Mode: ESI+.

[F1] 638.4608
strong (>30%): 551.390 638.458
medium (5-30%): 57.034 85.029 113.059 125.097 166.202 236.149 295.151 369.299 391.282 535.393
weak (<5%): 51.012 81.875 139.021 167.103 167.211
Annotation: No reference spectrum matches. No confident formula. Small ions: 125.097 C8H13O+, 113.059 C6H9O2+, 85.029 C4H5O2+, 57.034 C3H5O+. RT = 7.4 min

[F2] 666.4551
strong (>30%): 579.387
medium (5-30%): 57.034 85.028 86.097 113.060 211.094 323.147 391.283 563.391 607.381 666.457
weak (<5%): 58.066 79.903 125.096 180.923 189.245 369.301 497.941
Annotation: Best ion formula, uncertain: C35H65NNaO9+. RT = 7.5 min.
Peak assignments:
  666.457: C35H65NNaO9+ (precursor)
  607.381: C32H56NaO9+
  563.391: C31H56NaO7+
  323.147: C15H24NaO6+
  211.094: C9H16NaO4+
  113.060: C6H9O2+
  86.097: C5H12N+
  85.028: C4H5O2+
  57.034: C3H5O+

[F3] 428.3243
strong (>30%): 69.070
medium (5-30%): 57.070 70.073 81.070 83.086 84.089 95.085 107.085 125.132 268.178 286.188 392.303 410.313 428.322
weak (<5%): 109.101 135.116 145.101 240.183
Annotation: The ion is C28H43O3+. What was isolated is the M+1 isotope of that ion. Estimated probability 0.92. RT = 7.6 min

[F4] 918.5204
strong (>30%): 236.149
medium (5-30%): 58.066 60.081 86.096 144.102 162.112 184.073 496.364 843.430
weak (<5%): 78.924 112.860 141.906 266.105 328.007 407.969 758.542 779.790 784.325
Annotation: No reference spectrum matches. No confident formula. Small ions: 162.112 C7H16NO3+, 144.102 C7H14NO2+, 86.096 C5H12N+, 60.081 C3H10N+, 58.066 C3H8N+. RT = 7.6 min

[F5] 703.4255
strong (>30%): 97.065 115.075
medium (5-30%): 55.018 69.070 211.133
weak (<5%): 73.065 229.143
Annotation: Best ion formula, uncertain: C36H63O13+. Estimated probability 0.71. RT = 7.7 min.
Peak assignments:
  211.133: C12H19O3+
  115.075: C6H11O2+
  97.065: C6H9O+
  69.070: C5H9+
  55.018: C3H3O+

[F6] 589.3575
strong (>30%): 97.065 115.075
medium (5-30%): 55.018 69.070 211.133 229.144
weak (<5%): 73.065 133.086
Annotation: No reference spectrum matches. Tentative formulas, best first: C30H53O11+, score 0.85. Top candidate: [M+H]+ of C30H52O11. Under C30H53O11+: peaks explained: 229.144 C12H21O4+, 211.133 C12H19O3+, 115.075 C6H11O2+, 97.065 C6H9O+, 69.070 C5H9+, 55.018 C3H3O+. RT = 7.7 min

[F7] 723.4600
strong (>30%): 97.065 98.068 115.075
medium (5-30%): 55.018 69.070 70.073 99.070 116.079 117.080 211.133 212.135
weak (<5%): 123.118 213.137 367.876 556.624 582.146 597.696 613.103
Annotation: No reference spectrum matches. No confident formula. Small ions: 115.075 C6H11O2+, 97.065 C6H9O+, 69.070 C5H9+, 55.018 C3H3O+. RT = 7.7 min

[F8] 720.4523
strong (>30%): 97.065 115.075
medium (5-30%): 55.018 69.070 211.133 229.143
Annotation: C36H66NO13+; most likely C36H62O13 as [M+NH4]+. No structure assigned. Estimated probability 0.90. RT = 7.7 min.
Peak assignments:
  229.143: C12H21O4+
  211.133: C12H19O3+
  115.075: C6H11O2+
  97.065: C6H9O+
  69.070: C5H9+
  55.018: C3H3O+

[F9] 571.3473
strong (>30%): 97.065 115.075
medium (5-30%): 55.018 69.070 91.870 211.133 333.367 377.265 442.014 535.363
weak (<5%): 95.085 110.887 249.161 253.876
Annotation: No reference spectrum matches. Tentative formulas, best first: C30H51O10+, score 0.73. Under C30H51O10+: fragments: 211.133 C12H19O3+, 115.075 C6H11O2+, 97.065 C6H9O+, 95.085 C7H11+, 69.070 C5H9+, 55.018 C3H3O+. RT = 7.7 min

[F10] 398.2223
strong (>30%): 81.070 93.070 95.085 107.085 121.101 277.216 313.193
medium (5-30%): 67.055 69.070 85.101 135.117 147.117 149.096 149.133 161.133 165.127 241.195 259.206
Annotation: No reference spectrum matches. No confident formula. Small ions: 165.127 C11H17O+, 161.133 C12H17+, 149.096 C10H13O+, 107.085 C8H11+, 95.085 C7H11+, 93.070 C7H9+, 85.101 C6H13+, 81.070 C6H9+, 69.070 C5H9+, 67.055 C5H7+. RT = 7.8 min

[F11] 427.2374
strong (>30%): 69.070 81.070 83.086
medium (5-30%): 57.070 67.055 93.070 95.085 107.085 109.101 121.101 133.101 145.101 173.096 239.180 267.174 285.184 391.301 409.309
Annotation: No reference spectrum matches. Tentative formulas, best first: C28H31N2O2+, score 0.47. Small ions: 109.101 C8H13+, 107.085 C8H11+, 95.085 C7H11+, 93.070 C7H9+, 83.086 C6H11+, 81.070 C6H9+, 69.070 C5H9+, 67.055 C5H7+, 57.070 C4H9+. RT = 7.9 min

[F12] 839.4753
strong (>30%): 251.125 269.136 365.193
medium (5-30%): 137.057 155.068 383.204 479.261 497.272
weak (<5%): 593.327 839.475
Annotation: C42H72NaO15+; most likely C42H72O15 as [M+Na]+. No structure assigned. Estimated probability 0.88. RT = 8.2 min.
Peak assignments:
  839.475: C42H72NaO15+ (precursor)
  593.327: C30H50NaO10+
  497.272: C24H42NaO9+
  479.261: C24H40NaO8+
  383.204: C18H32NaO7+
  365.193: C18H30NaO6+
  269.136: C12H22NaO5+
  251.125: C12H20NaO4+
  155.068: C6H12NaO3+
  137.057: C6H10NaO2+

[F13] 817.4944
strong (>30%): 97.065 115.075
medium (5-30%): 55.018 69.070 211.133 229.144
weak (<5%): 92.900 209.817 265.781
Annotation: Best ion formula, uncertain: C42H73O15+. Another ion of the same compound would help confirm this. Estimated probability 0.87. RT = 8.2 min.
Peak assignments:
  229.144: C12H21O4+
  211.133: C12H19O3+
  115.075: C6H11O2+
  97.065: C6H9O+
  69.070: C5H9+
  55.018: C3H3O+

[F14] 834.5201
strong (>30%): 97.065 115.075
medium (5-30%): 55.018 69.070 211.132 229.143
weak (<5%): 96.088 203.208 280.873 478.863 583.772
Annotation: C42H76NO15+; most likely C42H72O15 as [M+NH4]+. No structure assigned. Another ion of the same compound would help confirm this. Estimated probability 0.81. RT = 8.2 min.
Peak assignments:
  229.143: C12H21O4+
  211.132: C12H19O3+
  115.075: C6H11O2+
  97.065: C6H9O+
  69.070: C5H9+
  55.018: C3H3O+

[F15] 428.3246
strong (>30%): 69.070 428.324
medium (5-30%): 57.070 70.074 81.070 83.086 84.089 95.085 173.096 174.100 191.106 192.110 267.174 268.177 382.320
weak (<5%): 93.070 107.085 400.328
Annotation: Best ion formula, uncertain: C28H43O3+. What was isolated is the M+1 isotope of that ion. Estimated probability 0.70. RT = 8.3 min

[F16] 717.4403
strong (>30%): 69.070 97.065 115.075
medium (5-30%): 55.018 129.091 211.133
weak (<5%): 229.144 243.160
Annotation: Best ion formula, uncertain: C37H65O13+. Estimated probability 0.64. RT = 8.3 min.
Peak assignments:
  211.133: C12H19O3+
  129.091: C7H13O2+
  115.075: C6H11O2+
  97.065: C6H9O+
  69.070: C5H9+
  55.018: C3H3O+
Candidates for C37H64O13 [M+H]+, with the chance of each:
  COC(=O)CCCCCOC(=O)CCCCCOC(=O)CCCCCOC(=O)CCCCCOC(=O)CCCCCOC(=O)CCCCCO (in silico) (7%)
  CCC(C)C(=O)OCCOC(=O)CCCCCOC(=O)CCCCCOC(=O)CCCCCOC(=O)CCCCCOC(=O)CCCCCO (6%)
  not listed (87%)

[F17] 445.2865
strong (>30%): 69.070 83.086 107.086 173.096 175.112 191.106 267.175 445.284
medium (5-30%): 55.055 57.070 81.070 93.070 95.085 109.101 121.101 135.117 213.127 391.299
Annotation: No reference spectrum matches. Tentative formulas, best first: C27H42O3P+, score 0.35; C28H42ClO2+, score 0.10. Small ions: 109.101 C8H13+, 107.086 C8H11+, 95.085 C7H11+, 93.070 C7H9+, 83.086 C6H11+, 81.070 C6H9+, 69.070 C5H9+, 57.070 C4H9+. RT = 8.3 min

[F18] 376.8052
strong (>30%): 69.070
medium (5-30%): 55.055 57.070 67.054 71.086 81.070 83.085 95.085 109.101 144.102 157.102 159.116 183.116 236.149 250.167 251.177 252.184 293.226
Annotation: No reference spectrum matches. No confident formula. Small ions: 159.116 C12H15+, 144.102 C7H14NO2+, 109.101 C8H13+, 95.085 C7H11+, 83.085 C6H11+, 81.070 C6H9+, 71.086 C5H11+, 69.070 C5H9+, 67.054 C5H7+, 57.070 C4H9+, 55.055 C4H7+. RT = 8.5 min

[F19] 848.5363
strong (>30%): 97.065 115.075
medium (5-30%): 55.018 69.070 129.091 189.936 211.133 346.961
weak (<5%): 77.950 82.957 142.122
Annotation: Best ion formula, uncertain: C43H78NO15+. Estimated probability 0.64. RT = 8.7 min.
Peak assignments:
  211.133: C12H19O3+
  129.091: C7H13O2+
  115.075: C6H11O2+
  97.065: C6H9O+
  69.070: C5H9+
  55.018: C3H3O+
Candidates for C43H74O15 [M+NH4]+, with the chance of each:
  COC(=O)CCCCCOC(=O)CCCCCOC(=O)CCCCCOC(=O)CCCCCOC(=O)CCCCCOC(=O)CCCCCOC(=O)CCCCCO (in silico) (13%)
  COCCCCCC(=O)OCCCCCC(=O)OCCCCCC(=O)OCCCCCC(=O)OCCCCCC(=O)OCCCCCC(=O)OCCCCCC(=O)O (3%)
  not listed (84%)

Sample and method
Source given for the study: environmental samples
MS platform: Q Exactive
Method: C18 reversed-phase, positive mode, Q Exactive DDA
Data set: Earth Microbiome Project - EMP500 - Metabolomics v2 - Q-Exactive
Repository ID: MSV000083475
